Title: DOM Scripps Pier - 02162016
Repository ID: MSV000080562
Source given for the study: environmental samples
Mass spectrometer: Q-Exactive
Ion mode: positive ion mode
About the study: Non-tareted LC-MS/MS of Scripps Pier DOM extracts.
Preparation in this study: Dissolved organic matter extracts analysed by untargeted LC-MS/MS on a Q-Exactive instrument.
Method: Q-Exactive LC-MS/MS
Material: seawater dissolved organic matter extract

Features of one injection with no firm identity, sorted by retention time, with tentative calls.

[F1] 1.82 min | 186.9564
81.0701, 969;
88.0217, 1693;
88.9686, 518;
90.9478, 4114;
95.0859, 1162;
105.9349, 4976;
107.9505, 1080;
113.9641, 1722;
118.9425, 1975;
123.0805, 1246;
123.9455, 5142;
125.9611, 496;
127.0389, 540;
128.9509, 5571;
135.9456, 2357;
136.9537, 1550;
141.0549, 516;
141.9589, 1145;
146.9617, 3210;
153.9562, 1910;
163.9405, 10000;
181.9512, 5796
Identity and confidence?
Likely inorganic or metal-containing ion. Estimated probability 0.80.

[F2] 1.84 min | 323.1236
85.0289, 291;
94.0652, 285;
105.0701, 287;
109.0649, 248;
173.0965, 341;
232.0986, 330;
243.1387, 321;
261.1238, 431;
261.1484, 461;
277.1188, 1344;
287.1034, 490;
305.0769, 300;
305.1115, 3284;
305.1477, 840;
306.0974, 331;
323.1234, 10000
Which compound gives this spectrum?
Ion formula C15H19N2O6+; adduct and structure open.

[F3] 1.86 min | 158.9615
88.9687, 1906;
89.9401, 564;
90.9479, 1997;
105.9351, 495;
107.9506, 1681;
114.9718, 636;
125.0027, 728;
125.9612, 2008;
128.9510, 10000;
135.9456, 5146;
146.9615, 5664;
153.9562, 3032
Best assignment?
Likely inorganic or metal-containing ion. Estimated probability 0.80.

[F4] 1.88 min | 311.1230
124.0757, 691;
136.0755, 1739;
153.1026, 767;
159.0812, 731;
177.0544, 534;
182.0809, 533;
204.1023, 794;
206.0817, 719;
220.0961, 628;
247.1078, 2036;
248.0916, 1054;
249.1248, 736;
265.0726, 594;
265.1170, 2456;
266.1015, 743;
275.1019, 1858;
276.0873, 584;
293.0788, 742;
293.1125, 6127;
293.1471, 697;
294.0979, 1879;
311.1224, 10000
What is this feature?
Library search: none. Formula candidates: C13H16N6NaO2+ (score 0.14, explains 84%). Neutral losses: NH3 to 294.0979, H2O to 293.1125, CH2O2 to 265.1170, CH2O2 + H2O to 247.1078. Low-mass fragments fit 153.1026 C8H13N2O+, 124.0757 C7H10NO+.

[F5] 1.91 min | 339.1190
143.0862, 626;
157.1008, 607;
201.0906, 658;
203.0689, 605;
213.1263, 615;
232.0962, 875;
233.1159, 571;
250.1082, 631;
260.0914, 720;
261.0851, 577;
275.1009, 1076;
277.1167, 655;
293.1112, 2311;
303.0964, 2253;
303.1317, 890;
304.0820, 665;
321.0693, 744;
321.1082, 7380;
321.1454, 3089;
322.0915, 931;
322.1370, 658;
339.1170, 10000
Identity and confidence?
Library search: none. No formula scored well. Neutral losses: H2O to 321.1082. Low-mass fragments fit 157.1008 C12H13+, 143.0862 C11H11+.

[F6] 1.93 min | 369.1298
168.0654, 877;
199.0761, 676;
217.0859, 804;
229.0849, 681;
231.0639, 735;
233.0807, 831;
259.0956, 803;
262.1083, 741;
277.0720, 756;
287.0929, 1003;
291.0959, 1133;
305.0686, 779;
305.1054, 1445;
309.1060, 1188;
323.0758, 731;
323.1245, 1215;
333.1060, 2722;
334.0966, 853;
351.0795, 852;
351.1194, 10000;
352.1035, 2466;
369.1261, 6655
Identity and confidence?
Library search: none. No formula scored well. Neutral losses: NH3 to 352.1035, H2O to 351.1194, CH2O2 to 323.1245.

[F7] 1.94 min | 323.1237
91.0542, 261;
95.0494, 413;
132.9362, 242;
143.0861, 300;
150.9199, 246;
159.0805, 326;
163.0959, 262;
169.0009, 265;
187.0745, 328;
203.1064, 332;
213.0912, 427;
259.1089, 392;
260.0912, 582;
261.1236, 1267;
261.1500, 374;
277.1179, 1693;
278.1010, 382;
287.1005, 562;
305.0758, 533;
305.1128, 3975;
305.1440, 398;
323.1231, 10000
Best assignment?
Ion formula C15H19N2O6+; adduct and structure open. This scan alone may not settle the call. Estimated probability 0.97.
Assigned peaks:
  91.0542 C7H7+
  95.0494 C6H7O+
  143.0861 C11H11+ (C4H8N2O6 lost)
  159.0805 C11H11O+ (C4H8N2O5 lost)
  163.0959 C7H15O4+ (C8H4N2O2 lost)
  203.1064 C13H15O2+ (C2H4N2O4 lost)
  213.0912 C14H13O2+ (CH6N2O4 lost)
  259.1089 C14H15N2O3+ (CH2O2 + H2O lost)
  260.0912 C14H14NO4+ (CH5NO2 lost)
  261.1236 C14H17N2O3+ (CH2O3 lost)
  277.1179 C14H17N2O4+ (CH2O2 lost)
  305.1128 C15H17N2O5+ (H2O lost)
  323.1231 C15H19N2O6+ (precursor)

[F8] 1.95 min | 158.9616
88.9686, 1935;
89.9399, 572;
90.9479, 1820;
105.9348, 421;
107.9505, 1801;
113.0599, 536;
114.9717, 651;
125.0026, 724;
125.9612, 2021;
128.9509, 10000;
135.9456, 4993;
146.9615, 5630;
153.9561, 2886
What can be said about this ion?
Likely inorganic or metal-containing ion. Estimated probability 0.80.

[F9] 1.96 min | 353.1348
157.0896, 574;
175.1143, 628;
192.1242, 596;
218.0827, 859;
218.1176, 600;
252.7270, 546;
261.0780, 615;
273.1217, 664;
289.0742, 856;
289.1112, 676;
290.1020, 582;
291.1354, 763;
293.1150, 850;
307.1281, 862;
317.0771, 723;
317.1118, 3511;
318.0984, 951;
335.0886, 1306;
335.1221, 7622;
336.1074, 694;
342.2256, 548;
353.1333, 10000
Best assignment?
Ion formula probably C16H21N2O7+. This scan alone may not settle the call.

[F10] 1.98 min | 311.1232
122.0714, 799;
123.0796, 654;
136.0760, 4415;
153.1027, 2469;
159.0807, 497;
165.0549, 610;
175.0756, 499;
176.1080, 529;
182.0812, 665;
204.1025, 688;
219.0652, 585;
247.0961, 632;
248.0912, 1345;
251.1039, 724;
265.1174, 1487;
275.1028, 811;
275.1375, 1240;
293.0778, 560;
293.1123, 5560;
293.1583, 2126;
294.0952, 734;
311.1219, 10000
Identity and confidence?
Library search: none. Formula candidates: C13H16N6NaO2+ (score 0.09, explains 81%). Neutral losses: H2O to 293.1123, 2 H2O to 275.1028, CH2O2 to 265.1174, C5H7NO3 to 182.0812. Low-mass fragments fit 153.1027 C8H13N2O+, 136.0760 C8H10NO+, 122.0714 C6H8N3+. Often a marker: 136.0760 (tyrosine immonium); isomers are possible.

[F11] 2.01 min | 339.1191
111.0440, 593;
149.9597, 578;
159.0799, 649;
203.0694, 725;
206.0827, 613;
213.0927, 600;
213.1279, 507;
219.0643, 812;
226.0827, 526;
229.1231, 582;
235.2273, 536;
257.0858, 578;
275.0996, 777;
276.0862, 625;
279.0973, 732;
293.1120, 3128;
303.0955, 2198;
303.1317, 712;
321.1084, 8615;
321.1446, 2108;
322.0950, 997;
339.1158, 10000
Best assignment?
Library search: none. No formula scored well. Neutral losses: H2O to 321.1084.

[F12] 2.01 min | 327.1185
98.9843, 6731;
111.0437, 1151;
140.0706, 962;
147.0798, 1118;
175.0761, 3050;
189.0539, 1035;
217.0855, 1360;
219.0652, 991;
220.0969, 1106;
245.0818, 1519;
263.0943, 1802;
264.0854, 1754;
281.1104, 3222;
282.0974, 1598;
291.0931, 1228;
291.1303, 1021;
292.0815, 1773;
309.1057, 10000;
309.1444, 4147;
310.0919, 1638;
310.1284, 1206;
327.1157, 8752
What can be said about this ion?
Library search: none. No formula scored well. Neutral losses: NH3 to 310.0919, H2O + NH3 to 292.0815, CH3NO to 282.0974.

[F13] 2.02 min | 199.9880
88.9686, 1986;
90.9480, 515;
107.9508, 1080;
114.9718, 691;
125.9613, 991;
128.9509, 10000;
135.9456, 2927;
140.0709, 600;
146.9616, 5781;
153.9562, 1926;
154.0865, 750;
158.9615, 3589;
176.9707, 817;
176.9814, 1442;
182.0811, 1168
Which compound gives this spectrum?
Likely inorganic or metal-containing ion. Estimated probability 0.80.

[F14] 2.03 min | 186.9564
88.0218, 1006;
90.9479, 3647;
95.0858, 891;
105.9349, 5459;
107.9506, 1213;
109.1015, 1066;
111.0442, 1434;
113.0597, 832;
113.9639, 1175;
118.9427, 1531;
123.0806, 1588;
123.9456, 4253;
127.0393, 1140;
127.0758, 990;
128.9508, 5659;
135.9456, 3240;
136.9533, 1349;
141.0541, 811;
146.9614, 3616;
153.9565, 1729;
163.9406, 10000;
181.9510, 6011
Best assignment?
Likely inorganic or metal-containing ion. Estimated probability 0.80.

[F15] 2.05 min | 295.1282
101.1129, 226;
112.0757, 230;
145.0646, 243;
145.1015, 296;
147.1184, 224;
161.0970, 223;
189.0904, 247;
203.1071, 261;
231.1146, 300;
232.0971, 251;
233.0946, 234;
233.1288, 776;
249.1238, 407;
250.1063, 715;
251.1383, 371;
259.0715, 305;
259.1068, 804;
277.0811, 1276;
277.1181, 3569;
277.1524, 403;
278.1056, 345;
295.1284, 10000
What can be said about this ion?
Ion formula C14H19N2O5+; adduct and structure open. This scan alone may not settle the call. Estimated probability 0.92.
Assigned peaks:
  112.0757 C6H10NO+ (C8H9NO4 lost)
  145.0646 C10H9O+ (C4H10N2O4 lost)
  145.1015 C11H13+ (C3H6N2O5 lost)
  161.0970 C11H13O+ (C3H6N2O4 lost)
  189.0904 C12H13O2+ (C2H6N2O3 lost)
  203.1071 C13H15O2+ (CH4N2O3 lost)
  232.0971 C13H14NO3+ (CH5NO2 lost)
  233.1288 C13H17N2O2+ (CH2O3 lost)
  249.1238 C13H17N2O3+ (CH2O2 lost)
  277.1181 C14H17N2O4+ (H2O lost)
  295.1284 C14H19N2O5+ (precursor)

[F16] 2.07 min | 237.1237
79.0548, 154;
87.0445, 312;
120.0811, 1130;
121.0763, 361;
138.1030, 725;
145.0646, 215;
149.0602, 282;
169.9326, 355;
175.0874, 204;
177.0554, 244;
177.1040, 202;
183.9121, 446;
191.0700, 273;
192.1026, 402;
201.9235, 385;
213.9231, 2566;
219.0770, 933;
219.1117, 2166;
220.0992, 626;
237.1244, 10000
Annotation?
Ion formula C12H17N2O3+; adduct and structure open. This scan alone may not settle the call.

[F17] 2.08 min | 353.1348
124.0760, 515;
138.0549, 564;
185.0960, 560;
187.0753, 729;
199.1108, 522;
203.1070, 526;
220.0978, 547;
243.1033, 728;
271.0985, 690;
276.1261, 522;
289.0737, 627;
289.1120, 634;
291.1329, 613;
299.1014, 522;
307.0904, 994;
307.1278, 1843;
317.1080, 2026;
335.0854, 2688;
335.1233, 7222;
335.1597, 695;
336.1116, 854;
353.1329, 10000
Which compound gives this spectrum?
Ion formula probably C16H21N2O7+. This scan alone may not settle the call.

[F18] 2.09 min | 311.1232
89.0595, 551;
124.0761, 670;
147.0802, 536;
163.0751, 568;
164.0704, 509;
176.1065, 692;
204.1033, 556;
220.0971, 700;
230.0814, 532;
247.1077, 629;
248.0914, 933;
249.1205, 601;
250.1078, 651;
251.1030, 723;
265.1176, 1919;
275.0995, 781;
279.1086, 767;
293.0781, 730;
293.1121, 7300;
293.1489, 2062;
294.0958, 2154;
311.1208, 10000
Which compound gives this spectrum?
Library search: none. No formula scored well. Neutral losses: NH3 to 294.0958, H2O to 293.1121, CH2O2 to 265.1176. Low-mass fragments fit 124.0761 C7H10NO+, 89.0595 C4H9O2+.

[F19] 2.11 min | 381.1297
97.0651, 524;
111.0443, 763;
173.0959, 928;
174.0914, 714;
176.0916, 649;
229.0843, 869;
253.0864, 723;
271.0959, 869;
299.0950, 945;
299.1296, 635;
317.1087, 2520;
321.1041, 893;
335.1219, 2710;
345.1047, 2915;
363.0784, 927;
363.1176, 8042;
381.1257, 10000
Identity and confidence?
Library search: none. Formula candidates: C18H22FN2O4S+ (score 0.17, explains 90%). Low-mass fragments fit 111.0443 C6H7O2+, 97.0651 C6H9O+.

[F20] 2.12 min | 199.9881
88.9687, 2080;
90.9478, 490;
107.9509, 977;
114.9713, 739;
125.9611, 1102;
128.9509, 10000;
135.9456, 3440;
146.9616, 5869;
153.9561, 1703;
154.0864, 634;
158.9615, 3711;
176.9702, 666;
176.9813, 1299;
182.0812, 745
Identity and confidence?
Likely inorganic or metal-containing ion. Estimated probability 0.80.

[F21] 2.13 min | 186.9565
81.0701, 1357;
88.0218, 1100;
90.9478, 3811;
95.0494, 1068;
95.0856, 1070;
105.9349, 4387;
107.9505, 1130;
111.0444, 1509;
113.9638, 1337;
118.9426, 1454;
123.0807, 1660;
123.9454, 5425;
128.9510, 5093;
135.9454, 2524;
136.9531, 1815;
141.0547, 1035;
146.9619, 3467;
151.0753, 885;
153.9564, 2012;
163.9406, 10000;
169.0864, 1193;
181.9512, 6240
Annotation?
Likely inorganic or metal-containing ion. Estimated probability 0.80.

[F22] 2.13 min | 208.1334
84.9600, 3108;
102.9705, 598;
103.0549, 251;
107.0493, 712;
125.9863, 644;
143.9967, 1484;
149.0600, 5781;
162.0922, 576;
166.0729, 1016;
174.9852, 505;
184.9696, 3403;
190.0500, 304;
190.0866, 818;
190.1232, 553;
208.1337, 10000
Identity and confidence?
Ion formula probably C12H18NO2+.
